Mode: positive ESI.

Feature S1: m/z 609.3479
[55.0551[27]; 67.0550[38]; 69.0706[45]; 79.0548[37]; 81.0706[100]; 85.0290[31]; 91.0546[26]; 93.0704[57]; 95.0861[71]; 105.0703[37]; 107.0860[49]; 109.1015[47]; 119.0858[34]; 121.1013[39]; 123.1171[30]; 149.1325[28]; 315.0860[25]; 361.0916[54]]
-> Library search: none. No confident formula. Small ions: 149.1325 C11H17+, 123.1171 C9H15+, 121.1013 C9H13+, 119.0858 C9H11+, 109.1015 C8H13+, 107.0860 C8H11+, 105.0703 C8H9+, 95.0861 C7H11+, 93.0704 C7H9+, 91.0546 C7H7+. CE 27.5.

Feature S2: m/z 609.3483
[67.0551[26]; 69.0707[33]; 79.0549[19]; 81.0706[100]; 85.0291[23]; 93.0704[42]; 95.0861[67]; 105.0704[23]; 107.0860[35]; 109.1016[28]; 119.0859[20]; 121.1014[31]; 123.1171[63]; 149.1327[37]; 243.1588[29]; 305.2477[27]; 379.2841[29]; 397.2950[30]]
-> Best ion formula, uncertain: C29H53O13+. The call may need more than this one scan. Confidence 0.54. CE 27.5.
Assigned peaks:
  67.0551 C5H7+
  69.0707 C5H9+
  79.0549 C6H7+
  81.0706 C6H9+
  85.0291 C4H5O2+
  93.0704 C7H9+
  95.0861 C7H11+
  105.0704 C8H9+
  107.0860 C8H11+
  109.1016 C8H13+
  119.0859 C9H11+
  121.1014 C9H13+
  123.1171 C9H15+
  149.1327 C11H17+
  243.1588 C13H23O4+
  305.2477 C20H33O2+
  379.2841 C23H39O4+
  397.2950 C23H41O5+

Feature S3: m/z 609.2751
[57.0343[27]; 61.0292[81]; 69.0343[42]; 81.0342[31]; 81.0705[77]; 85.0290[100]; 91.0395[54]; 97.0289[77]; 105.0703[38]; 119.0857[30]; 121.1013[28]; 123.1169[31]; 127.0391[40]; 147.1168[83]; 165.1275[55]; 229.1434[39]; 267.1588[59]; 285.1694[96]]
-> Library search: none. No confident formula. Losses from the precursor: C12H20O10 to 285.1694. Small ions: 165.1275 C11H17O+, 147.1168 C11H15+, 127.0391 C6H7O3+, 123.1169 C9H15+, 121.1013 C9H13+, 119.0857 C9H11+, 105.0703 C8H9+, 97.0289 C5H5O2+, 91.0395 C3H7O3+, 85.0290 C4H5O2+. CE 27.5.

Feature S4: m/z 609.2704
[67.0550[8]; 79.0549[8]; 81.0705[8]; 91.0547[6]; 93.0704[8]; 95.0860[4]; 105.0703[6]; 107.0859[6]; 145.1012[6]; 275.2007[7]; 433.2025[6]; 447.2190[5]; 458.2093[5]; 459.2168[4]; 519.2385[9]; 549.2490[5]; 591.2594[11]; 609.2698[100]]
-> Best ion formula, uncertain: C35H37N4O6+. Confidence 0.57. CE 27.5.
Assigned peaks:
  67.0550 C5H7+
  79.0549 C6H7+
  81.0705 C6H9+
  91.0547 C7H7+
  93.0704 C7H9+
  95.0860 C7H11+
  105.0703 C8H9+
  107.0859 C8H11+
  145.1012 C11H13+
  275.2007 C18H27O2+
  447.2190 C29H27N4O+ (C6H10O5 lost)
  519.2385 C32H31N4O3+ (C3H6O3 lost)
  549.2490 C33H33N4O4+ (C2H4O2 lost)
  591.2594 C35H35N4O5+ (H2O lost)
  609.2698 C35H37N4O6+ precursor

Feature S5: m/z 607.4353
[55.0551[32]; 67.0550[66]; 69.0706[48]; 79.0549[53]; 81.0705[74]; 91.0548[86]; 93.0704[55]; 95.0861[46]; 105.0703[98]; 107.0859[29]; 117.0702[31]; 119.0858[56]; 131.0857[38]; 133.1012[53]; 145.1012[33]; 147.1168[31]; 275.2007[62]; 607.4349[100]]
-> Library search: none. No confident formula. Small ions: 147.1168 C11H15+, 145.1012 C11H13+, 133.1012 C10H13+, 131.0857 C10H11+, 119.0858 C9H11+, 117.0702 C9H9+, 107.0859 C8H11+, 105.0703 C8H9+, 95.0861 C7H11+, 93.0704 C7H9+, 91.0548 C7H7+. CE 27.5.

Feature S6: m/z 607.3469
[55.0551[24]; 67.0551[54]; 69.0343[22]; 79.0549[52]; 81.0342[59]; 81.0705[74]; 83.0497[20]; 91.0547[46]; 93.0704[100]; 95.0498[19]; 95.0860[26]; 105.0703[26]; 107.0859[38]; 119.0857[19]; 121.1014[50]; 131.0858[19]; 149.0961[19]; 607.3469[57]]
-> Best ion formula, uncertain: C33H51O10+. Confidence 0.78. CE 27.5.
Assigned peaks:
  55.0551 C4H7+
  67.0551 C5H7+
  69.0343 C4H5O+
  79.0549 C6H7+
  81.0342 C5H5O+
  81.0705 C6H9+
  83.0497 C5H7O+
  91.0547 C7H7+
  93.0704 C7H9+
  95.0498 C6H7O+
  95.0860 C7H11+
  105.0703 C8H9+
  107.0859 C8H11+
  119.0857 C9H11+
  121.1014 C9H13+
  131.0858 C10H11+
  149.0961 C10H13O+
  607.3469 C33H51O10+ precursor

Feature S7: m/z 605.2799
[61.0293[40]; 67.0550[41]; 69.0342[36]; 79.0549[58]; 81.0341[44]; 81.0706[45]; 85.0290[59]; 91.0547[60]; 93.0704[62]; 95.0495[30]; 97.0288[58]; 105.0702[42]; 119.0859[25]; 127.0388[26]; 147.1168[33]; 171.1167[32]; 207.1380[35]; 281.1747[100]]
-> Likely formula C28H44O14 ([M+H]+, ion C28H45O14+). Confidence 0.76. CE 27.5.
Assigned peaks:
  61.0293 C2H5O2+
  67.0550 C5H7+
  69.0342 C4H5O+
  79.0549 C6H7+
  81.0341 C5H5O+
  81.0706 C6H9+
  85.0290 C4H5O2+
  91.0547 C7H7+
  93.0704 C7H9+
  95.0495 C6H7O+
  97.0288 C5H5O2+
  105.0702 C8H9+
  119.0859 C9H11+
  127.0388 C6H7O3+
  147.1168 C11H15+
  171.1167 C13H15+
  207.1380 C13H19O2+
  281.1747 C16H25O4+

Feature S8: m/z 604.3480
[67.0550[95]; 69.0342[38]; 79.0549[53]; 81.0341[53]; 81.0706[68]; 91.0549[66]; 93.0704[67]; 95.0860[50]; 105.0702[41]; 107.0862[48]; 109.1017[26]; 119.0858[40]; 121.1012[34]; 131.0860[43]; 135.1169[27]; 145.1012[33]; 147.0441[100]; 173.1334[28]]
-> Likely formula C33H46O9 ([M+NH4]+, ion C33H50NO9+). Confidence 0.90. CE 27.5.
Assigned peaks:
  67.0550 C5H7+
  69.0342 C4H5O+
  79.0549 C6H7+
  81.0341 C5H5O+
  81.0706 C6H9+
  91.0549 C7H7+
  93.0704 C7H9+
  95.0860 C7H11+
  105.0702 C8H9+
  107.0862 C8H11+
  109.1017 C8H13+
  119.0858 C9H11+
  121.1012 C9H13+
  131.0860 C10H11+
  135.1169 C10H15+
  145.1012 C11H13+
  147.0441 C9H7O2+
  173.1334 C13H17+

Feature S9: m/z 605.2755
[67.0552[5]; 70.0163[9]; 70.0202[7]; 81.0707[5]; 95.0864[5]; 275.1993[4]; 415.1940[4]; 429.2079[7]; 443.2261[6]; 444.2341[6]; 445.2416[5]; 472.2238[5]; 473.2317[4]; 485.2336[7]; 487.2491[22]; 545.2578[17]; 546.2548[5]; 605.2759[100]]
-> Best ion formula, uncertain: C36H37N4O5+. Class: Tetrapyrroles and derivatives. Confidence 0.61. CE 27.5.
Assigned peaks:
  67.0552 C5H7+
  81.0707 C6H9+
  95.0864 C7H11+
  275.1993 C16H25N3O+•
  415.1940 C30H25NO+•
  429.2079 C29H25N4+ (C7H12O5 lost)
  443.2261 C32H29NO+•
  445.2416 C32H31NO+•
  472.2238 C28H30N3O4+ (C8H7NO lost)
  473.2317 C30H33O5+ (C6H4N4 lost)
  605.2759 C36H37N4O5+ precursor
Structure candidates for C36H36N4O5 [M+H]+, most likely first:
  38% C=CC1=C(C)c2cc3[nH]c(cc4c(CCC(=O)O)c(C)c(cc5nc(cc1n2)C(C)=C5C=C)n4CC=O)c(CCC(=O)O)c3C
  4% C=Cc1c(C)c2cc3nc(c4c5nc(cc6[nH]c(cc1[nH]2)c(C)c6CC)C(C)=C5C(=O)OC(=O)C4)C1(CC1CC(=O)O)C3CC
  58% something else

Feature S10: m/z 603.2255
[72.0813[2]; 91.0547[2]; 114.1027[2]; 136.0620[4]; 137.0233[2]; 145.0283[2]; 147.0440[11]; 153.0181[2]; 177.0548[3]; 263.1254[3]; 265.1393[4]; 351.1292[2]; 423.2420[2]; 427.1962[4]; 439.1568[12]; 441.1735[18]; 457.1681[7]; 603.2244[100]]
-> Best ion formula, uncertain: C25H40NaO15+. Confidence 0.63. CE 27.5.
Assigned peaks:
  91.0547 C7H7+
  137.0233 C7H5O3+
  145.0283 C9H5O2+
  147.0440 C9H7O2+
  153.0181 C7H5O4+
  177.0548 C10H9O3+
  263.1254 C13H20NaO4+
  351.1292 C14H23O10+
  427.1962 C21H31O9+ (C4H9NaO6 lost)
  439.1568 C19H28NaO10+ (C6H12O5 lost)
  441.1735 C19H30NaO10+ (C6H10O5 lost)
  457.1681 C19H30NaO11+ (C6H10O4 lost)
  603.2244 C25H40NaO15+ precursor

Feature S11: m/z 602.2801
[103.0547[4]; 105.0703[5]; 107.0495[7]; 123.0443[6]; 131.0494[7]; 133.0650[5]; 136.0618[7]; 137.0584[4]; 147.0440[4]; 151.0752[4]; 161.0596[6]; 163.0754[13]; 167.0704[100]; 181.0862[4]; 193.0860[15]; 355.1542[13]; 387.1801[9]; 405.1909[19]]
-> Tentatively COc1cc(CC(CO)C(COC2OC(CO)C(O)C(O)C2O)Cc2cc(OC)c(O)c(OC)c2)cc(OC)c1O or a related isomer (C28H40O13, [M+NH4]+). Class: Lignan glycosides. Confidence 0.51. CE 27.5.
Assigned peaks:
  105.0703 C8H9+
  107.0495 C7H7O+
  123.0443 C7H7O2+
  131.0494 C9H7O+
  133.0650 C9H9O+
  151.0752 C9H11O2+
  161.0596 C10H9O2+
  163.0754 C10H11O2+
  167.0704 C9H11O3+
  193.0860 C11H13O3+
  405.1909 C22H29O7+ (C6H15NO6 lost)
Structure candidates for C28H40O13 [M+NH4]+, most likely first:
  23% COc1cc(CC(CO)C(COC2OC(CO)C(O)C(O)C2O)Cc2cc(OC)c(O)c(OC)c2)cc(OC)c1O
  4% COCC(Cc1cc(OC)c(O)c(OC)c1)C(COC1OC(CO)C(O)C(O)C1O)Cc1cc(O)c(O)c(OC)c1
  3% COc1cc(CC(CO)C(CO)Cc2cc(OC)c(OC3OC(CO)C(O)C(O)C3O)c(OC)c2)cc(OC)c1O
  70% something else

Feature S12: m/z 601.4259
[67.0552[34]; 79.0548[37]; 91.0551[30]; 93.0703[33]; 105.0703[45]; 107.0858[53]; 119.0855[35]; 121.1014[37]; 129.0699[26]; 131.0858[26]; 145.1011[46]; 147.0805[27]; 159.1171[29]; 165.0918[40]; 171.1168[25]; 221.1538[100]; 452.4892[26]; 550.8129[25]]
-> Best ion formula, uncertain: C40H57O4+. The call may need more than this one scan. Confidence 0.72. CE 27.5.
Assigned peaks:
  67.0552 C5H7+
  79.0548 C6H7+
  91.0551 C7H7+
  93.0703 C7H9+
  105.0703 C8H9+
  107.0858 C8H11+
  119.0855 C9H11+
  121.1014 C9H13+
  129.0699 C10H9+
  131.0858 C10H11+
  145.1011 C11H13+
  147.0805 C10H11O+
  159.1171 C12H15+
  165.0918 C10H13O2+
  171.1168 C13H15+
  221.1538 C14H21O2+

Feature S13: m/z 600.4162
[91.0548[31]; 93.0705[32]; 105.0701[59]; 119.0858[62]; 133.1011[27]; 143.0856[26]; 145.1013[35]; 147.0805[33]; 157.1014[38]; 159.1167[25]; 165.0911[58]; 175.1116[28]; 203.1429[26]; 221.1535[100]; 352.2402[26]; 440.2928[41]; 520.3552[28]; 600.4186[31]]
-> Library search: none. No confident formula. Small ions: 165.0911 C10H13O2+, 159.1167 C12H15+, 157.1014 C12H13+, 145.1013 C11H13+, 143.0856 C11H11+, 133.1011 C10H13+, 119.0858 C9H11+, 105.0701 C8H9+, 91.0548 C7H7+. CE 27.5.

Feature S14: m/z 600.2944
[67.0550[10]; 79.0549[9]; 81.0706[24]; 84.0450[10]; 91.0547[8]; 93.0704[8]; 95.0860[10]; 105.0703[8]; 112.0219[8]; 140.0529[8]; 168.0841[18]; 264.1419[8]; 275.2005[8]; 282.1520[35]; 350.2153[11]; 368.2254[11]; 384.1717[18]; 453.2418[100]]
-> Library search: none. Candidate ion formulas, none certain: C28H46N3O9S+ (score 0.25, explains 81%). Small ions: 105.0703 C8H9+, 95.0860 C7H11+, 93.0704 C7H9+, 91.0547 C7H7+. CE 27.5.

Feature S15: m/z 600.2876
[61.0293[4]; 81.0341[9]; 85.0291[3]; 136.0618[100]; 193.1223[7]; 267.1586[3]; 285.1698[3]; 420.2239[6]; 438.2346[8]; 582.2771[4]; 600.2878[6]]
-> Best ion formula, uncertain: C26H42N5O11+. Confidence 0.51. CE 27.5.
Assigned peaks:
  61.0293 C2H5O2+
  81.0341 C5H5O+
  136.0618 C5H6N5+
  193.1223 C12H17O2+
  420.2239 C20H30N5O5+ (C6H12O6 lost)
  438.2346 C20H32N5O6+ (C6H10O5 lost)
  582.2771 C26H40N5O10+ (H2O lost)
  600.2878 C26H42N5O11+ precursor

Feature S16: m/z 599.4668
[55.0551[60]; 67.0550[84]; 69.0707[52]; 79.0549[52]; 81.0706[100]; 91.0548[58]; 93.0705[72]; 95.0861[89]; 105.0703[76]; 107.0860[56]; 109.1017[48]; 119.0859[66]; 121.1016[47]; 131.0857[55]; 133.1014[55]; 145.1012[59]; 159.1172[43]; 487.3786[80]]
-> Best ion formula, uncertain: C38H63O5+. CE 27.5.
Assigned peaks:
  55.0551 C4H7+
  67.0550 C5H7+
  69.0707 C5H9+
  79.0549 C6H7+
  81.0706 C6H9+
  91.0548 C7H7+
  93.0705 C7H9+
  95.0861 C7H11+
  105.0703 C8H9+
  107.0860 C8H11+
  109.1017 C8H13+
  119.0859 C9H11+
  121.1016 C9H13+
  131.0857 C10H11+
  133.1014 C10H13+
  145.1012 C11H13+
  159.1172 C12H15+
  487.3786 C31H51O4+ (C7H12O lost)

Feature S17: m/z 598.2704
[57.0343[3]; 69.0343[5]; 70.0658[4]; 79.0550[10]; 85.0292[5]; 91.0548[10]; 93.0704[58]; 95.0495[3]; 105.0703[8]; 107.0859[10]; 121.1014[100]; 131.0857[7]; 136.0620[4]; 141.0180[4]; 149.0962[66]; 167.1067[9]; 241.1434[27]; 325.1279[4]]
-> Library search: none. Candidate ion formulas, none certain: C25H44NO15+ (score 0.90, explains 81%). Top candidate: [M+NH4]+ of C25H40O15. If C25H44NO15+: main product ions: 241.1434 C13H21O4+, 167.1067 C10H15O2+, 149.0962 C10H13O+, 141.0180 C6H5O4+, 131.0857 C10H11+, 121.1014 C9H13+, 107.0859 C8H11+, 105.0703 C8H9+, 93.0704 C7H9+, 91.0548 C7H7+, 85.0292 C4H5O2+, 79.0550 C6H7+, 69.0343 C4H5O+. CE 27.5.

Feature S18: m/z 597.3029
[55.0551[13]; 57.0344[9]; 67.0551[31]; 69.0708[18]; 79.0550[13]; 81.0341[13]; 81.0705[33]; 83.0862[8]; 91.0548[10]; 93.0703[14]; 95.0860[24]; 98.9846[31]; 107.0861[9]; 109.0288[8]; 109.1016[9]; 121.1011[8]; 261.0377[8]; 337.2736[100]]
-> Tentatively the lipid LPI 18:2 (C27H49O12P, [M+H]+). Confidence 0.59. CE 27.5.
Assigned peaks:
  55.0551 C4H7+
  57.0344 C3H5O+
  67.0551 C5H7+
  69.0708 C5H9+
  79.0550 C6H7+
  81.0341 C5H5O+
  81.0705 C6H9+
  83.0862 C6H11+
  91.0548 C7H7+
  93.0703 C7H9+
  95.0860 C7H11+
  98.9846 H4O4P+
  107.0861 C8H11+
  109.0288 C6H5O2+
  109.1016 C8H13+
  121.1011 C9H13+
  261.0377 C6H14O9P+
  337.2736 C21H37O3+

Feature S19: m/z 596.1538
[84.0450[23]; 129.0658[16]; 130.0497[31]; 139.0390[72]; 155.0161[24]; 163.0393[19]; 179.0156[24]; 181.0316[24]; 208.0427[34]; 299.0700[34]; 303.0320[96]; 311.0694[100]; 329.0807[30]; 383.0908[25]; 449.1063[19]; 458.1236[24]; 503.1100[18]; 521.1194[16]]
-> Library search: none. No confident formula. Small ions: 139.0390 C7H7O3+, 130.0497 C5H8NO3+, 129.0658 C5H9N2O2+. CE 27.5.

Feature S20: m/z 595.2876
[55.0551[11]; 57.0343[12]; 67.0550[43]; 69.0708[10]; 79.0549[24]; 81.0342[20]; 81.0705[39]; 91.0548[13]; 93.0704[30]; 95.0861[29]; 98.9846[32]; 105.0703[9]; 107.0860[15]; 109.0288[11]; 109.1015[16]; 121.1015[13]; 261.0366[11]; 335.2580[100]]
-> Tentatively the lipid LPI 18:3 (C27H47O12P, [M+H]+). Confidence 0.63. CE 27.5.
Assigned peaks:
  55.0551 C4H7+
  57.0343 C3H5O+
  67.0550 C5H7+
  69.0708 C5H9+
  79.0549 C6H7+
  81.0342 C5H5O+
  81.0705 C6H9+
  91.0548 C7H7+
  93.0704 C7H9+
  95.0861 C7H11+
  98.9846 H4O4P+
  105.0703 C8H9+
  107.0860 C8H11+
  109.0288 C6H5O2+
  109.1015 C8H13+
  121.1015 C9H13+
  261.0366 C6H14O9P+
  335.2580 C21H35O3+

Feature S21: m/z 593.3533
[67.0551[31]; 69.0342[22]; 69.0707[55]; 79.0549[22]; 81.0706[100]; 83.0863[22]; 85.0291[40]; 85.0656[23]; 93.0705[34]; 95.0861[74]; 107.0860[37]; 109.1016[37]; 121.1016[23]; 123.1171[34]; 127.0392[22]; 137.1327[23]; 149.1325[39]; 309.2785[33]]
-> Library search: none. No confident formula. Small ions: 149.1325 C11H17+, 137.1327 C10H17+, 127.0392 C6H7O3+, 123.1171 C9H15+, 121.1016 C9H13+, 109.1016 C8H13+, 107.0860 C8H11+, 95.0861 C7H11+. CE 27.5.

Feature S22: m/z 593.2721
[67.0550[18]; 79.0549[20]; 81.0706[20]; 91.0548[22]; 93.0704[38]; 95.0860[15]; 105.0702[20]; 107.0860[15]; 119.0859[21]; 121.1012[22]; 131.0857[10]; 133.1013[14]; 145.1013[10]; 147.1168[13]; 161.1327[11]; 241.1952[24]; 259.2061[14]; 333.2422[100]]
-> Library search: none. Candidate ion formulas, none certain: C27H46O12P+ (score 0.68, explains 81%); C32H42NaO9+ (score 0.16, explains 81%); C29H46KO10+ (score 0.11, explains 81%). Top candidate: [M+H]+ of C27H45O12P. If C27H46O12P+: main product ions: 333.2422 C21H33O3+, 259.2061 C18H27O+, 241.1952 C18H25+, 161.1327 C12H17+, 147.1168 C11H15+, 145.1013 C11H13+, 133.1013 C10H13+, 131.0857 C10H11+, 121.1012 C9H13+, 119.0859 C9H11+, 107.0860 C8H11+, 105.0702 C8H9+, 95.0860 C7H11+, 93.0704 C7H9+, 91.0548 C7H7+, 81.0706 C6H9+, 79.0549 C6H7+, 67.0550 C5H7+. CE 27.5.

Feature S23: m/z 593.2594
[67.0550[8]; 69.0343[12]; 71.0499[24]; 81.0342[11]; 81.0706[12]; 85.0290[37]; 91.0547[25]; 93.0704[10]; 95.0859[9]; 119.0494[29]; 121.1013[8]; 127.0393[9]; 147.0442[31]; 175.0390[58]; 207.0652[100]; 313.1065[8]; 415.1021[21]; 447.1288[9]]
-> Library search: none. No confident formula. Small ions: 127.0393 C6H7O3+, 121.1013 C9H13+, 95.0859 C7H11+, 93.0704 C7H9+, 91.0547 C7H7+. CE 27.5.

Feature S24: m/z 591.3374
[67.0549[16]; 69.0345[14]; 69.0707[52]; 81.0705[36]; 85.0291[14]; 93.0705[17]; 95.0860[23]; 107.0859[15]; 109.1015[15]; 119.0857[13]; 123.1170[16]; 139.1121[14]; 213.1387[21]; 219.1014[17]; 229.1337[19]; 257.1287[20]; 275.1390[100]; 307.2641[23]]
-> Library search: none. No confident formula. Small ions: 139.1121 C9H15O+, 123.1170 C9H15+, 119.0857 C9H11+, 109.1015 C8H13+, 107.0859 C8H11+, 95.0860 C7H11+. CE 27.5.

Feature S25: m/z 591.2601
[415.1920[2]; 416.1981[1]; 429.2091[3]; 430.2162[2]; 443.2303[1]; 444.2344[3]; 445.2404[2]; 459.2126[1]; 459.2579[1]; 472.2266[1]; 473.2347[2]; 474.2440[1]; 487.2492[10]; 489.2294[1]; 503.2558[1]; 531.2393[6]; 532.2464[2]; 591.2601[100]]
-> Best ion formula, uncertain: C35H35N4O5+. Confidence 0.56. CE 27.5.
Assigned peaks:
  429.2091 C31H27NO+•
  430.2162 C31H28NO+ (C4H7N3O4 lost)
  445.2404 C32H31NO+•
  472.2266 C33H30NO2+ (C2H5N3O3 lost)
  473.2347 C31H29N4O+ (C4H6O4 lost)
  474.2440 C33H32NO2+ (C2H3N3O3 lost)
  489.2294 C31H29N4O2+ (C4H6O3 lost)
  531.2393 C33H31N4O3+ (C2H4O2 lost)
  532.2464 C33H32N4O3+•
  591.2601 C35H35N4O5+ precursor
Structure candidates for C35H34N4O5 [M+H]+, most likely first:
  7% C=CC1=C(C)C2=NC1=CC1=NC(=Cc3[nH]c(c(=C(O)CC(=O)OC)c3C)=CC3=NC(=C2)C(C)=C3CCC(=O)O)C(C=C)=C1C
  5% C=Cc1c(C)c2cc3nc(c4c5nc(cc6[nH]c(cc1[nH]2)c(C)c6CC)C(C)=C5C(=O)OC(=O)C4)C1(CC1CC(=O)O)C3C
  88% something else

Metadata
Study organism: Albizia julibrissin
Instrument: Q Exactive
Dataset: Reference metabolome of Albizia julibrissin, several tissues, redundant spectra removed
